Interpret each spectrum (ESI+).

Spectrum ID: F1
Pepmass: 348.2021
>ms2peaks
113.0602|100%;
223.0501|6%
Ion formula probably C16H30NO7+.
Peak formulas, by exact mass: 113.0602 C6H9O2+

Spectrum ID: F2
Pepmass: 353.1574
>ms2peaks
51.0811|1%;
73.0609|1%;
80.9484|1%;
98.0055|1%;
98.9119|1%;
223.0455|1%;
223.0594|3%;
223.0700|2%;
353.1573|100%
Ion formula probably C16H26NaO7+. Another ion of the same compound would help confirm this.

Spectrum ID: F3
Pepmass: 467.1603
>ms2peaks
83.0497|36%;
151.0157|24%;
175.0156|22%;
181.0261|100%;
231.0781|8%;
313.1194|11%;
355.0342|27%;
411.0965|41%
Ion formula probably C19H33O9P2+.
Peak formulas, by exact mass: 83.0497 C5H7O+; 151.0157 C4H8O4P+; 175.0156 C6H8O4P+; 181.0261 C5H10O5P+; 231.0781 C10H16O4P+; 355.0342 C11H17O9P2+

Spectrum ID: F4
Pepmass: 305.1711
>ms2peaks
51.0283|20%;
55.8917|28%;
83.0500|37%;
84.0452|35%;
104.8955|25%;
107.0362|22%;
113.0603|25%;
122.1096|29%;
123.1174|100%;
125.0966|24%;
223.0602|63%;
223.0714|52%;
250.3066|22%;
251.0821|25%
Fragments with one fitting formula: 125.0966 C8H13O+, 123.1174 C9H15+, 113.0603 C6H9O2+, 84.0452 C4H6NO+, 83.0500 C5H7O+.

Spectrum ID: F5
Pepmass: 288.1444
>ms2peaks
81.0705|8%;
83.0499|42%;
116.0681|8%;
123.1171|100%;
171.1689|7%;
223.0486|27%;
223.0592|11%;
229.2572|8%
Candidate ion formulas, none certain: C13H22NO6+ 0.57. Assuming C13H22NO6+: main product ions: 123.1171 C9H15+, 83.0499 C5H7O+, 81.0705 C6H9+.

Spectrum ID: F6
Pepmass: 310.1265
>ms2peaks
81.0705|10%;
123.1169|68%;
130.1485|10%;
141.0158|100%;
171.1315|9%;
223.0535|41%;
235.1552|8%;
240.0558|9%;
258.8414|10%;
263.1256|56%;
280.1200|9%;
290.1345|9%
Ion formula probably C13H21NNaO6+.
Peak formulas, by exact mass: 81.0705 C6H9+; 123.1169 C9H15+; 141.0158 C4H6NaO4+

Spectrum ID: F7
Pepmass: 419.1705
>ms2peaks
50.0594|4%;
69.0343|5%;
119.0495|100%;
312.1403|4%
Ion formula probably C22H27O8+. Another ion of the same compound would help confirm this.
Peak formulas, by exact mass: 69.0343 C4H5O+; 119.0495 C8H7O+

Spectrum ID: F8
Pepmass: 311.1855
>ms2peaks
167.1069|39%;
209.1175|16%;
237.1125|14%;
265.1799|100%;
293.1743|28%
Ion formula probably C17H27O5+. This spectrum alone may not be enough to confirm it.
Peak formulas, by exact mass: 167.1069 C10H15O2+; 209.1175 C12H17O3+; 237.1125 C13H17O4+ (loss of C4H10O); 265.1799 C16H25O3+ (loss of CH2O2)

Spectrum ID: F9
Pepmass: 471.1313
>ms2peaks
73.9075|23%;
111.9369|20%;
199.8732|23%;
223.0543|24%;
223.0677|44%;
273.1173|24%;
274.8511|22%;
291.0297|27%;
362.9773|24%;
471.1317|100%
Ion formula probably C19H30NaO8P2+. Another ion of the same compound would help confirm this.

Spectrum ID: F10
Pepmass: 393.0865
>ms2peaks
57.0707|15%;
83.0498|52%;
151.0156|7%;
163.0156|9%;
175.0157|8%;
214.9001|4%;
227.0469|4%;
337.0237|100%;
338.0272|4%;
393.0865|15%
Candidate ion formulas, none certain: C15H23O8P2+ 0.26. Fragments with one fitting formula: 83.0498 C5H7O+.

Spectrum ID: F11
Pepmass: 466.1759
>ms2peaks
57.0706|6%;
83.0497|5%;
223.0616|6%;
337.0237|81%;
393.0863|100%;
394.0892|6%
Ion formula probably C19H34NO8P2+. Another ion of the same compound would help confirm this.
Peak formulas, by exact mass: 57.0706 C4H9+; 83.0497 C5H7O+; 223.0616 C11H11O5+; 337.0237 C11H15O8P2+; 393.0863 C15H23O8P2+ (loss of C4H11N)

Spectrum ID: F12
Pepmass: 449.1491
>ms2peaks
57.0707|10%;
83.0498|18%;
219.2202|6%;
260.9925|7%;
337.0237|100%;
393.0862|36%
Tentatively CC(C)(C)c1ccc(OP2(=O)OCC3(COP(=O)(O)OC3)CO2)c(C(C)(C)C)c1 (C19H30O8P2, [M+H]+).
Peak formulas, by exact mass: 57.0707 C4H9+; 83.0498 C5H7O+; 260.9925 C5H11O8P2+; 337.0237 C11H15O8P2+; 393.0862 C15H23O8P2+ (loss of C4H8)
Ranked candidates for C19H30O8P2 [M+H]+: CC(C)(C)c1ccc(OP2(=O)OCC3(COP(=O)(O)OC3)CO2)c(C(C)(C)C)c1 (51%); not listed (49%)

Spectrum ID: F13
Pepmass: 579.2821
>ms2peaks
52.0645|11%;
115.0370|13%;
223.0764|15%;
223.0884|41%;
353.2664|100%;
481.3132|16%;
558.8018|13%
A weak lead: SQMG 16:0, C25H48O11S, [M+Na]+. Another ion of the same compound would help confirm this.
Peak formulas, by exact mass: 115.0370 C3H8NaO3+; 353.2664 C19H38NaO4+

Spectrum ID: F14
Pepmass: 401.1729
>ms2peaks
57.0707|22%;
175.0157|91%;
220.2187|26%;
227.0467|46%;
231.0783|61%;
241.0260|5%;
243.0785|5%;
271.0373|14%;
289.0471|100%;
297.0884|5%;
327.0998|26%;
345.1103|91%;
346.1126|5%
Candidate ion formulas, none certain: C24H26NaO4+ 0.13. Losses from the precursor: C4H8 to 345.1103.

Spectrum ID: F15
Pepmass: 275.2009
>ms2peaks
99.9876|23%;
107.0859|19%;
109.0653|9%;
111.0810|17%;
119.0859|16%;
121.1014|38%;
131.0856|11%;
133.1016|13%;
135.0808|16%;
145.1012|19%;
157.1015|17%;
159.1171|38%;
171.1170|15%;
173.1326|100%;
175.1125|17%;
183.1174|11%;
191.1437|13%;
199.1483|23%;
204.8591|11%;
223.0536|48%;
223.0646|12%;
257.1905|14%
Likely formula C18H26O2 ([M+H]+, ion C18H27O2+).
Peak formulas, by exact mass: 107.0859 C8H11+; 109.0653 C7H9O+; 111.0810 C7H11O+; 119.0859 C9H11+; 121.1014 C9H13+; 131.0856 C10H11+; 133.1016 C10H13+; 135.0808 C9H11O+; 145.1012 C11H13+; 157.1015 C12H13+; 159.1171 C12H15+; 171.1170 C13H15+; 173.1326 C13H17+; 175.1125 C12H15O+; 191.1437 C13H19O+ (loss of C5H8O); 199.1483 C15H19+ (loss of C3H8O2); 257.1905 C18H25O+ (loss of H2O)
Ranked candidates for C18H26O2 [M+H]+: Apo-13-zeaxanthinone, CC(=O)C=CC=C(C)C=CC1=C(C)CC(O)CC1(C)C (24%); CC(=O)C=CC=C(C)C=CC1=C(C)C(O)CCC1(C)C (13%); CC(=O)C=CC=C(C)C=CC12OC1(C)CCCC2(C)C (5%); not listed (58%)
